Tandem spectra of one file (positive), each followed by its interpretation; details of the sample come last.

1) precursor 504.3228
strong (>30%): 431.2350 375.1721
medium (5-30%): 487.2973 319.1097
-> Tentative composition C29H47NO4P+. Confidence 0.59. tR 6.2 min.
Fragment ions: 319.1097 = C17H20O4P+ (C12H27N lost); 375.1721 = C21H28O4P+ (C8H19N lost); 431.2350 = C25H36O4P+ (C4H11N lost); 487.2973 = C29H44O4P+ (NH3 lost)
Possible structures for C29H43O4P [M+NH4]+ (probability): 47% CC(C)(C)c1cc2c(c(C(C)(C)C)c1)OP(=O)(O)Oc1c(cc(C(C)(C)C)cc1C(C)(C)C)C2; 53% none of these

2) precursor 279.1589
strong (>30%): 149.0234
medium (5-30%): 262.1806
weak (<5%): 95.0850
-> [M+H]+ of C16H22O4; a weak lead is Dibutyl phthalate, CCCCOC(=O)c1ccccc1C(=O)OCCCC or something close to it. Class: Benzene and substituted derivatives. Confidence 0.51. tR 5.9 min.
Fragment ions: 149.0234 = C8H5O3+ (C8H18O lost)
Possible structures for C16H22O4 [M+H]+ (probability): 51% Dibutyl phthalate, CCCCOC(=O)c1ccccc1C(=O)OCCCC; 7% Diisobutyl phthalate, CC(C)COC(=O)c1ccccc1C(=O)OCC(C)C; 5% MEHP, CCCCC(CC)COC(=O)c1ccccc1C(=O)O; 37% none of these

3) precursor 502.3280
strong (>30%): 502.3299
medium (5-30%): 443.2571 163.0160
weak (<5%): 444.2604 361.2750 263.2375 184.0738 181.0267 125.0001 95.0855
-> Tentative composition C26H49NO6P+. Confidence 0.88. tR 6.8 min.
Fragment ions: 95.0855 = C7H11+; 125.0001 = C2H6O4P+; 163.0160 = C5H8O4P+; 181.0267 = C5H10O5P+; 184.0738 = C5H15NO4P+; 361.2750 = C23H37O3+ (C3H12NO3P lost); 443.2571 = C23H40O6P+ (C3H9N lost); 502.3299 = C26H49NO6P+ precursor

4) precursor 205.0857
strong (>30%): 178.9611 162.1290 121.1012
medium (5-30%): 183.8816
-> Reads as inorganic or metal-containing ion. A better scan would help confirm this. Confidence 0.78. tR 6.2 min.

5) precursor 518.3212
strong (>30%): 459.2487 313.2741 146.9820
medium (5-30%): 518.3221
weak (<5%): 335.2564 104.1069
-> Tentatively the lipid LPC 16:0 (C24H50NO7P, [M+Na]+). Confidence 0.64. tR 7.3 min.
Fragment ions: 104.1069 = C5H14NO+; 146.9820 = C2H5NaO4P+; 313.2741 = C19H37O3+; 459.2487 = C21H41NaO7P+ (C3H9N lost); 518.3221 = C24H50NNaO7P+ precursor

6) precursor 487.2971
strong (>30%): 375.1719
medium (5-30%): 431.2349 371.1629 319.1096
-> Tentatively CC(C)(C)c1cc2c(c(C(C)(C)C)c1)OP(=O)(O)Oc1c(cc(C(C)(C)C)cc1C(C)(C)C)C2 (C29H43O4P, [M+H]+). Class: Organic phosphoric acids and derivatives. Confidence 0.52. tR 5.4 min.
Fragment ions: 319.1096 = C17H20O4P+ (C12H24 lost); 375.1719 = C21H28O4P+ (C8H16 lost); 431.2349 = C25H36O4P+ (C4H8 lost)
Possible structures for C29H43O4P [M+H]+ (probability): 52% CC(C)(C)c1cc2c(c(C(C)(C)C)c1)OP(=O)(O)Oc1c(cc(C(C)(C)C)cc1C(C)(C)C)C2; 48% none of these

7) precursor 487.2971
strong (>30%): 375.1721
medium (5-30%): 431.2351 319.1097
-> Tentatively CC(C)(C)c1cc2c(c(C(C)(C)C)c1)OP(=O)(O)Oc1c(cc(C(C)(C)C)cc1C(C)(C)C)C2 (C29H43O4P, [M+H]+). Class: Organic phosphoric acids and derivatives. Confidence 0.52. tR 5.6 min.
Fragment ions: 319.1097 = C17H20O4P+ (C12H24 lost); 375.1721 = C21H28O4P+ (C8H16 lost); 431.2351 = C25H36O4P+ (C4H8 lost)
Possible structures for C29H43O4P [M+H]+ (probability): 52% CC(C)(C)c1cc2c(c(C(C)(C)C)c1)OP(=O)(O)Oc1c(cc(C(C)(C)C)cc1C(C)(C)C)C2; 48% none of these

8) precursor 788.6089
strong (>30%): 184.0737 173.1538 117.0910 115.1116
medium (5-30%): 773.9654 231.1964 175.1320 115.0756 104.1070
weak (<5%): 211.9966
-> Fragments with one fitting formula: 115.0756 C6H11O2+, 104.1070 C5H14NO+. tR 7.1 min.

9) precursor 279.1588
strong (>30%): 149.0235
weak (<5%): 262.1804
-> [M+H]+ of C16H22O4; a weak lead is Dibutyl phthalate, CCCCOC(=O)c1ccccc1C(=O)OCCCC or something close to it. Class: Benzene and substituted derivatives. Confidence 0.52. tR 6.4 min.
Fragment ions: 149.0235 = C8H5O3+ (C8H18O lost)
Possible structures for C16H22O4 [M+H]+ (probability): 52% Dibutyl phthalate, CCCCOC(=O)c1ccccc1C(=O)OCCCC; 7% Diisobutyl phthalate, CC(C)COC(=O)c1ccccc1C(=O)OCC(C)C; 5% MEHP, CCCCC(CC)COC(=O)c1ccccc1C(=O)O; 36% none of these

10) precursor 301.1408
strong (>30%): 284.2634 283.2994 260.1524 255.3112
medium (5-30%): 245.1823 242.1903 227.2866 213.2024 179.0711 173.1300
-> Composition C16H22NaO4+; not identified further. Another ion of the same compound would help confirm this. Much of the strong signal is not assigned to this ion. tR 5.8 min.

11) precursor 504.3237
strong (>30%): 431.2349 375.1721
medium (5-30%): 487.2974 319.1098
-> Tentative composition C29H47NO4P+. Confidence 0.59. tR 5.6 min.
Fragment ions: 319.1098 = C17H20O4P+ (C12H27N lost); 375.1721 = C21H28O4P+ (C8H19N lost); 431.2349 = C25H36O4P+ (C4H11N lost); 487.2974 = C29H44O4P+ (NH3 lost)
Possible structures for C29H43O4P [M+NH4]+ (probability): 47% CC(C)(C)c1cc2c(c(C(C)(C)C)c1)OP(=O)(O)Oc1c(cc(C(C)(C)C)cc1C(C)(C)C)C2; 53% none of these

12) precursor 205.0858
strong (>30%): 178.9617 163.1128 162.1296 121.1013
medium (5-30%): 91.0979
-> Tentative composition C12H13O3+. A better scan would help confirm this. tR 6.4 min.

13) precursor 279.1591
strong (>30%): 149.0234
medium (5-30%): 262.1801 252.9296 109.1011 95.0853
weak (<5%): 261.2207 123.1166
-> Likely formula C16H22O4 ([M+H]+, ion C16H23O4+). Class: Benzene and substituted derivatives. Confidence 0.95. tR 5.3 min.
Fragment ions: 95.0853 = C7H11+ (C9H12O4 lost); 109.1011 = C8H13+ (C8H10O4 lost); 149.0234 = C8H5O3+ (C8H18O lost)
Possible structures for C16H22O4 [M+H]+ (probability): 30% Dibutyl phthalate, CCCCOC(=O)c1ccccc1C(=O)OCCCC; 7% Diisobutyl phthalate, CC(C)COC(=O)c1ccccc1C(=O)OCC(C)C; 5% MEHP, CCCCC(CC)COC(=O)c1ccccc1C(=O)O; 58% none of these

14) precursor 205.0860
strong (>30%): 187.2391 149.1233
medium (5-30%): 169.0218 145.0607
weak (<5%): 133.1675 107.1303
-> Tentative composition C12H13O3+. A better scan would help confirm this. Much of the strong signal is not assigned to this ion. tR 5.3 min.

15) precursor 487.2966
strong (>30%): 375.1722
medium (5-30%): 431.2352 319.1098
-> Tentatively CC(C)(C)c1cc2c(c(C(C)(C)C)c1)OP(=O)(O)Oc1c(cc(C(C)(C)C)cc1C(C)(C)C)C2 (C29H43O4P, [M+H]+). Class: Organic phosphoric acids and derivatives. Confidence 0.54. tR 6.0 min.
Fragment ions: 319.1098 = C17H20O4P+ (C12H24 lost); 375.1722 = C21H28O4P+ (C8H16 lost); 431.2352 = C25H36O4P+ (C4H8 lost)
Possible structures for C29H43O4P [M+H]+ (probability): 54% CC(C)(C)c1cc2c(c(C(C)(C)C)c1)OP(=O)(O)Oc1c(cc(C(C)(C)C)cc1C(C)(C)C)C2; 4% CC(C)(C)c1ccc2c(C(C)(C)C)c1Cc1c(C(C)(C)C)ccc(c1C(C)(C)C)OP(=O)(O)O2; 4% COP1(=O)Oc2c(cc(C(C)(C)C)cc2C(C)(C)C)-c2cc(C(C)(C)C)cc(C(C)(C)C)c2O1; 4% CC(C)(C)c1cc2c(c(C(C)(C)C)c1)Cc1c(cc(C(C)(C)C)cc1C(C)(C)C)OP(=O)(O)O2; 34% none of these

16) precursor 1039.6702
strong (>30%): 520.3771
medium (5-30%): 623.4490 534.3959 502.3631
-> Tentative composition C52H101N2O14P2+. A better scan would help confirm this. Much of the strong signal is not assigned to this ion. tR 6.8 min.

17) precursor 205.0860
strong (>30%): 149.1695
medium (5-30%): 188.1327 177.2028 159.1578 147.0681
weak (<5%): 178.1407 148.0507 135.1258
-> Tentative composition C12H13O3+. A better scan would help confirm this. Much of the strong signal is not assigned to this ion. tR 5.7 min.

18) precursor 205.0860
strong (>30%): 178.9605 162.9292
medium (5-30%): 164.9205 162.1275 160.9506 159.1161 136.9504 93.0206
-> Reads as inorganic or metal-containing ion. Confidence 0.80. tR 5.3 min.

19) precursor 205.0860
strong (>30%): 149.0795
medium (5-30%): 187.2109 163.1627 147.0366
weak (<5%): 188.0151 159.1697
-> Tentative composition C12H13O3+. A better scan would help confirm this. Much of the strong signal is not assigned to this ion. tR 5.1 min.

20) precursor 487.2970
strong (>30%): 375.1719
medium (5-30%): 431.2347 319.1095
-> Tentatively CC(C)(C)c1cc2c(c(C(C)(C)C)c1)OP(=O)(O)Oc1c(cc(C(C)(C)C)cc1C(C)(C)C)C2 (C29H43O4P, [M+H]+). Class: Organic phosphoric acids and derivatives. Confidence 0.53. tR 5.8 min.
Fragment ions: 319.1095 = C17H20O4P+ (C12H24 lost); 375.1719 = C21H28O4P+ (C8H16 lost); 431.2347 = C25H36O4P+ (C4H8 lost)
Possible structures for C29H43O4P [M+H]+ (probability): 53% CC(C)(C)c1cc2c(c(C(C)(C)C)c1)OP(=O)(O)Oc1c(cc(C(C)(C)C)cc1C(C)(C)C)C2; 4% CC(C)(C)c1ccc2c(C(C)(C)C)c1Cc1c(C(C)(C)C)ccc(c1C(C)(C)C)OP(=O)(O)O2; 4% COP1(=O)Oc2c(cc(C(C)(C)C)cc2C(C)(C)C)-c2cc(C(C)(C)C)cc(C(C)(C)C)c2O1; 4% CC(C)(C)c1cc2c(c(C(C)(C)C)c1)Cc1c(cc(C(C)(C)C)cc1C(C)(C)C)OP(=O)(O)O2; 35% none of these

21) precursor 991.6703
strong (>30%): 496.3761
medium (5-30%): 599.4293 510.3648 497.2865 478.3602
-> Composition C48H101N2O14P2+; not identified further. A better scan would help confirm this. Confidence 0.95. tR 7.5 min.
Fragment ions: 496.3761 = C25H55NO6P+

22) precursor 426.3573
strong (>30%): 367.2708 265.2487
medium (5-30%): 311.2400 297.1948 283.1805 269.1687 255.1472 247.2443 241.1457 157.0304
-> Tentative composition C25H48NO4+. A better scan would help confirm this. tR 7.4 min.

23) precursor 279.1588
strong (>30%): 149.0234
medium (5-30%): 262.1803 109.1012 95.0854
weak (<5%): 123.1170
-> [M+H]+ of C16H22O4; a weak lead is Dibutyl phthalate, CCCCOC(=O)c1ccccc1C(=O)OCCCC or something close to it. Class: Benzene and substituted derivatives. Confidence 0.51. tR 7.4 min.
Fragment ions: 95.0854 = C7H11+ (C9H12O4 lost); 109.1012 = C8H13+ (C8H10O4 lost); 149.0234 = C8H5O3+ (C8H18O lost)
Possible structures for C16H22O4 [M+H]+ (probability): 51% Dibutyl phthalate, CCCCOC(=O)c1ccccc1C(=O)OCCCC; 7% Diisobutyl phthalate, CC(C)COC(=O)c1ccccc1C(=O)OCC(C)C; 5% MEHP, CCCCC(CC)COC(=O)c1ccccc1C(=O)O; 37% none of these

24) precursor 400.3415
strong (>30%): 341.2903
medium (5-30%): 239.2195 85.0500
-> Composition C23H46NO4+; not identified further. tR 7.2 min.

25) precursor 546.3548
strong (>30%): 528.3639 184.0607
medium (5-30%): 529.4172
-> Tentative composition C28H53NO7P+. A better scan would help confirm this. Much of the strong signal is not assigned to this ion. tR 7.1 min.

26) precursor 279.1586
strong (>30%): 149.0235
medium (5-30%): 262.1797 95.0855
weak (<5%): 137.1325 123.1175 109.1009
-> [M+H]+ of C16H22O4; a weak lead is Dibutyl phthalate, CCCCOC(=O)c1ccccc1C(=O)OCCCC or something close to it. Class: Benzene and substituted derivatives. Confidence 0.51. tR 7.3 min.
Fragment ions: 95.0855 = C7H11+ (C9H12O4 lost); 109.1009 = C8H13+ (C8H10O4 lost); 149.0235 = C8H5O3+ (C8H18O lost)
Possible structures for C16H22O4 [M+H]+ (probability): 51% Dibutyl phthalate, CCCCOC(=O)c1ccccc1C(=O)OCCCC; 7% Diisobutyl phthalate, CC(C)COC(=O)c1ccccc1C(=O)OCC(C)C; 5% MEHP, CCCCC(CC)COC(=O)c1ccccc1C(=O)O; 37% none of these

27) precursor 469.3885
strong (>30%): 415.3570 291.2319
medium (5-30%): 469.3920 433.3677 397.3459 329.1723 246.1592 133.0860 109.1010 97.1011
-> Tentative composition C28H53O5+. Confidence 0.71. tR 7.3 min.
Fragment ions: 97.1011 = C7H13+; 109.1010 = C8H13+; 397.3459 = C28H45O+ (H8O4 lost); 415.3570 = C28H47O2+ (3 H2O lost); 433.3677 = C28H49O3+ (2 H2O lost); 469.3920 = C28H53O5+ precursor

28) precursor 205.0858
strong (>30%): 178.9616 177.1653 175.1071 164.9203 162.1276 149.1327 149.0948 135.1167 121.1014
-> Tentative composition C12H13O3+. A better scan would help confirm this. tR 7.1 min.

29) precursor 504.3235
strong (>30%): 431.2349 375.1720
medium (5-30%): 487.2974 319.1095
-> Tentative composition C29H47NO4P+. Confidence 0.59. tR 5.8 min.
Fragment ions: 319.1095 = C17H20O4P+ (C12H27N lost); 375.1720 = C21H28O4P+ (C8H19N lost); 431.2349 = C25H36O4P+ (C4H11N lost); 487.2974 = C29H44O4P+ (NH3 lost)
Possible structures for C29H43O4P [M+NH4]+ (probability): 47% CC(C)(C)c1cc2c(c(C(C)(C)C)c1)OP(=O)(O)Oc1c(cc(C(C)(C)C)cc1C(C)(C)C)C2; 53% none of these

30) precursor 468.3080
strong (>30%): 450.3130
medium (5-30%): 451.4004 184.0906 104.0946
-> Composition C22H47NO7P+; not identified further. A better scan would help confirm this. Much of the strong signal is not assigned to this ion. tR 6.4 min.

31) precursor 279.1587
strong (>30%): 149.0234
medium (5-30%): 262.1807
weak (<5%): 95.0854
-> [M+H]+ of C16H22O4; a weak lead is Dibutyl phthalate, CCCCOC(=O)c1ccccc1C(=O)OCCCC or something close to it. Class: Benzene and substituted derivatives. Confidence 0.52. tR 6.2 min.
Fragment ions: 149.0234 = C8H5O3+ (C8H18O lost)
Possible structures for C16H22O4 [M+H]+ (probability): 52% Dibutyl phthalate, CCCCOC(=O)c1ccccc1C(=O)OCCCC; 7% Diisobutyl phthalate, CC(C)COC(=O)c1ccccc1C(=O)OCC(C)C; 5% MEHP, CCCCC(CC)COC(=O)c1ccccc1C(=O)O; 36% none of these

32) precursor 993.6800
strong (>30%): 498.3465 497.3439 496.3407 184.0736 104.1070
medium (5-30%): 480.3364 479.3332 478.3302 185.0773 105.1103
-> Tentative composition C48H101N2O14P2+. The selected precursor is its M+2 isotope peak. Confidence 0.55. tR 7.5 min.

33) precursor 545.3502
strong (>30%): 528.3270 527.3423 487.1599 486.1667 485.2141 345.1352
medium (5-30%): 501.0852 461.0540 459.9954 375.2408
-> Neutral losses: NH3 to 528.3270, H2O to 527.3423. tR 5.4 min.

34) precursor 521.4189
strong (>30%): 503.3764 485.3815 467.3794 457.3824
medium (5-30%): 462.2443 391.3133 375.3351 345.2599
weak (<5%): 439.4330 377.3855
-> Tentative composition C32H57O5+. A better scan would help confirm this. Much of the strong signal is not assigned to this ion. tR 7.2 min.

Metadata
Sample origin: Homo sapiens
Acquired on: LTQ Velos ETD
Method: LC-MS/MS lipidomics, positive mode
Clinical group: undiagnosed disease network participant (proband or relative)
Material: blood plasma
Dataset: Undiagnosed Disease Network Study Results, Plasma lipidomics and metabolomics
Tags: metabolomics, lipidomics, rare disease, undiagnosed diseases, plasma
